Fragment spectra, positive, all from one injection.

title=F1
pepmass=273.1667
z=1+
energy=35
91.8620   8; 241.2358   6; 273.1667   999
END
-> Best ion formula, uncertain: C12H26NaO5+. This ion alone may not settle the call. Retention 2.8 min.

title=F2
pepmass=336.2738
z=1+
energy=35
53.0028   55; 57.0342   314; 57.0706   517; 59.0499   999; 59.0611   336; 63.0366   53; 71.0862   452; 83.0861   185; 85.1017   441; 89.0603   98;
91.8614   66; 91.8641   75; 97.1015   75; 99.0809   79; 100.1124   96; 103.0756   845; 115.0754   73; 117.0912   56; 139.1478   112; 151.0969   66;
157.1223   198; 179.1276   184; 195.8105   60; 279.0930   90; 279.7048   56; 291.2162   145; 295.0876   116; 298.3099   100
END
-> Best ion formula, uncertain: C17H38NO5+. Retention 3.5 min.
Annotated peaks: 53.0028 C3HO+; 57.0342 C3H5O+; 57.0706 C4H9+; 59.0499 C3H7O+; 71.0862 C5H11+; 83.0861 C6H11+; 85.1017 C6H13+; 97.1015 C7H13+; 99.0809 C6H11O+; 103.0756 C5H11O2+; 115.0754 C6H11O2+; 117.0912 C6H13O2+; 139.1478 C10H19+; 151.0969 C6H15O4+; 157.1223 C9H17O2+; 179.1276 C8H19O4+; 291.2162 C15H31O5+ (C2H7N lost)

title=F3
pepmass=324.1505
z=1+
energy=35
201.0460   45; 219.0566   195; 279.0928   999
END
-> Best ion formula, uncertain: C20H23NOP+. Retention 3.6 min.
Annotated peaks: 201.0460 C12H10OP+; 279.0928 C18H16OP+ (C2H7N lost)

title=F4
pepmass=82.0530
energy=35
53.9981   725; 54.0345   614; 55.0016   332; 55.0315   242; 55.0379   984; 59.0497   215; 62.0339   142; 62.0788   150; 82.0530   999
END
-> By mass alone: 54.0345 C3H4N+. No formula scored well. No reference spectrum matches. Retention 3.6 min.

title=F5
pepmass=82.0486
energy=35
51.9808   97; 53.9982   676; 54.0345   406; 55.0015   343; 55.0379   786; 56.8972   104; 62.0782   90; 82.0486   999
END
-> Losses from the precursor: HCN to 55.0379. No formula scored well. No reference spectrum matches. The spectrum may be mixed. Retention 3.7 min.

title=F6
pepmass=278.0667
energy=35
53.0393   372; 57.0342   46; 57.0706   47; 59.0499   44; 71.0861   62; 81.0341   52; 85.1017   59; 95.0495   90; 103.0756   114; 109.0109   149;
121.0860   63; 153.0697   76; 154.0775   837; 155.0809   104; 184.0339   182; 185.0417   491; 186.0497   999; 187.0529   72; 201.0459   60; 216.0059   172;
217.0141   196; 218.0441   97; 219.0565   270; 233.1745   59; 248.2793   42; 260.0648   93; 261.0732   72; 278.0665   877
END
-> By mass alone: 81.0341 C5H5O+, 71.0861 C5H11+, 53.0393 C4H5+. No formula scored well. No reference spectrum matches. Retention 3.7 min.

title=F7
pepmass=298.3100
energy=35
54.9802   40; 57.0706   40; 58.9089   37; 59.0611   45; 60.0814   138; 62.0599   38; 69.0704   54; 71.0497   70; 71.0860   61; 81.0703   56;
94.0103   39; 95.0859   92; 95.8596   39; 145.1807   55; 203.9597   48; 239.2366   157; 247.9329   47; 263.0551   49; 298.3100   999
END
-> Best ion formula, uncertain: C19H40NO+. Retention 4.4 min.
Annotated peaks: 57.0706 C4H9+; 60.0814 C3H10N+; 62.0599 C2H8NO+; 69.0704 C5H9+; 71.0497 C4H7O+; 71.0860 C5H11+; 81.0703 C6H9+; 95.0859 C7H11+; 239.2366 C16H31O+ (C3H9N lost); 298.3100 C19H40NO+ (precursor)
Structure candidates for C19H39NO [M+H]+, most likely first: 11% 1-(propan-2-ylamino)hexadecan-4-one, CCCCCCCCCCCCC(=O)CCCNC(C)C; 89% other

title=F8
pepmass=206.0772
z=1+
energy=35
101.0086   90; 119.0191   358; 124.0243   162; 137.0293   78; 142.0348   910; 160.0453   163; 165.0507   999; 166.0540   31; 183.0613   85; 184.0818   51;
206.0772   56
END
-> Reads as magnesium adduct ion (MgC8H12N3O2+). Retention 4.4 min.

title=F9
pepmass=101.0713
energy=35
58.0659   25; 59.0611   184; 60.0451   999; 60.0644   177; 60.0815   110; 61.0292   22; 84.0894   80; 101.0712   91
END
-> Best ion formula, uncertain: C4H9N2O+. The spectrum may be mixed. Retention 4.4 min.
Annotated peaks: 59.0611 C2H7N2+ (C2H2O lost); 60.0451 C2H6NO+ (C2H3N lost); 101.0712 C4H9N2O+ (precursor)

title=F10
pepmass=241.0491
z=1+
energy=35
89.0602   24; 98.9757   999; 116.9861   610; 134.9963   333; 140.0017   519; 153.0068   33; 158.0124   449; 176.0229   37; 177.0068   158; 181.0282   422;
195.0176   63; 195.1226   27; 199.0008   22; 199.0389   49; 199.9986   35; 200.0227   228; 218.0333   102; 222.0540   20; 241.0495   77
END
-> Reads as calcium adduct ion (CaC8H13N2O4+). Retention 4.4 min.

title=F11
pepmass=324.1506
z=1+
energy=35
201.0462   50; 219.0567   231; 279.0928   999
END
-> Best ion formula, uncertain: C20H23NOP+. Retention 4.9 min.
Annotated peaks: 201.0462 C12H10OP+; 279.0928 C18H16OP+ (C2H7N lost)

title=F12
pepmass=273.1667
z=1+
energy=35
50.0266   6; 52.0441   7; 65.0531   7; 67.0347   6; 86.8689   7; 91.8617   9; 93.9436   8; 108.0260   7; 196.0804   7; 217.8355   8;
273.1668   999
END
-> Best ion formula, uncertain: C12H26NaO5+. This ion alone may not settle the call. Retention 6.0 min.

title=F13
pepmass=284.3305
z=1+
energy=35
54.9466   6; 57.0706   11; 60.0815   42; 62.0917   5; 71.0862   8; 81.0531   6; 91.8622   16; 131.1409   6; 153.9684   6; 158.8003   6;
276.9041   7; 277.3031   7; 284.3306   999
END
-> Tentatively cetrimonium, CCCCCCCCCCCCCCCC[N+](C)(C)C or a related isomer (C19H42N, [M]+). Retention 12.5 min.

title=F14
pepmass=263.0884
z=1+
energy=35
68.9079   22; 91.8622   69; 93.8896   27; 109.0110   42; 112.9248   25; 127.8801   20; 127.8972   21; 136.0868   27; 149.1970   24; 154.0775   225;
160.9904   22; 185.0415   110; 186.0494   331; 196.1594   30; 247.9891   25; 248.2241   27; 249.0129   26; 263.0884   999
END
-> Losses from the precursor: C6H6 to 185.0415. Tentative formulas, best first: C18H15S+ (43% of fragment height). Under C18H15S+: main product ions: 185.0415 C12H9S+, 109.0110 C6H5S+. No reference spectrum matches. Retention 13.4 min.

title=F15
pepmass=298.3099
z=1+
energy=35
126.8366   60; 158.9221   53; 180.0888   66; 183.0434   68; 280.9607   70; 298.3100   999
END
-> Best ion formula, uncertain: C19H40NO+. Retention 13.5 min.

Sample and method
Instrument: Thermo Q Exactive Orbitrap
Study design: Retinal metabolite changes in transgenic Xenopus laevis after optic nerve crush injury, compared with sham surgery and uninjured contralateral controls. Retinas were sampled 12 and 27 days after injury, with pooled retinas per sample.
Run type: blank
Dataset: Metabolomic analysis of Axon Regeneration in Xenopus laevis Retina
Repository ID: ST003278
